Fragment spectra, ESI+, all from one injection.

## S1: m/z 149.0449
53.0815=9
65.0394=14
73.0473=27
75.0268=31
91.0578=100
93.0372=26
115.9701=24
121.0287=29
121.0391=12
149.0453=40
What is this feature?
Tentative formulas, best first: C6H13S2+ (score 0.12, explains 30%). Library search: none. RT = 2.6 min

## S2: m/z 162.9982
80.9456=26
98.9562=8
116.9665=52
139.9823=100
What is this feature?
Likely inorganic or metal-containing ion. Confidence 0.80. RT = 2.6 min

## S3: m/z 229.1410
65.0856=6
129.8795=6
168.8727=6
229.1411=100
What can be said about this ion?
The ion is C10H22NaO4+. Another ion of the same compound would help confirm this. RT = 2.5 min

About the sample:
Instrument: Q Exactive HF
Run type: blank
Method: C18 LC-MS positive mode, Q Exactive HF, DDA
Project: Botrytis-Bacillus - Interaction
Keywords: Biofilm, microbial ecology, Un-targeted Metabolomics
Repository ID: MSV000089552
